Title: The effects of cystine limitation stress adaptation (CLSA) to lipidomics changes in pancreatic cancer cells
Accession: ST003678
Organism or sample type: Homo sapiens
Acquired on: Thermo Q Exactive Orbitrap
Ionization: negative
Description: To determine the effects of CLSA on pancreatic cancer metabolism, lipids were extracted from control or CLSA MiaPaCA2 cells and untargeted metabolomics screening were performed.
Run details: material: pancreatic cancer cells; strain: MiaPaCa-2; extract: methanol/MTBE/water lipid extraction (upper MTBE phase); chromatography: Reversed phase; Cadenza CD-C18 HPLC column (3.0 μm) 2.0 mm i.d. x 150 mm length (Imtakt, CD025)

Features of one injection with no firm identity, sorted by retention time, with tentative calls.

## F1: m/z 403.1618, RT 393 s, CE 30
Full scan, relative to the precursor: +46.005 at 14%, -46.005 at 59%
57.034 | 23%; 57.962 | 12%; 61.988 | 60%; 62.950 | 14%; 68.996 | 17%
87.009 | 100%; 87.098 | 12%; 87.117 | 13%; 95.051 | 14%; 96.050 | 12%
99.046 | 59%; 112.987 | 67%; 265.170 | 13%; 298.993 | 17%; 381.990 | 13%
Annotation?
Low-mass fragments fit 87.009 C3H3O3-, 57.034 C3H5O-.

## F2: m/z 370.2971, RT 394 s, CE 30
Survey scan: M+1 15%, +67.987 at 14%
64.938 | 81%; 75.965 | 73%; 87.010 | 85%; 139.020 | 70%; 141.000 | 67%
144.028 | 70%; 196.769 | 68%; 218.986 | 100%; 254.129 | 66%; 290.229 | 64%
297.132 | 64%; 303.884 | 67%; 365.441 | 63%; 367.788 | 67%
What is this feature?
Best ion formula, uncertain: C21H40NO4-. Much of the strong signal is not assigned to this ion.

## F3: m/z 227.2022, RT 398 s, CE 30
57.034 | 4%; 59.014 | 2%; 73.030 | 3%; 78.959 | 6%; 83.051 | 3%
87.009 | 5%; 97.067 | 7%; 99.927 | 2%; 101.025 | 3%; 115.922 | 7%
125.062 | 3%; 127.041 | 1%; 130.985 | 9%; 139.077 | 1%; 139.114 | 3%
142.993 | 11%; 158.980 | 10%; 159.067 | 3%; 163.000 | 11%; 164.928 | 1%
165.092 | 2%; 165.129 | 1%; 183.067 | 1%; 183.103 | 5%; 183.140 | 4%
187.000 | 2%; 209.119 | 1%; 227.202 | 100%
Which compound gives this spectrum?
Best ion formula, uncertain: C14H27O2-. This ion alone may not settle the call. The spectrum may be mixed.
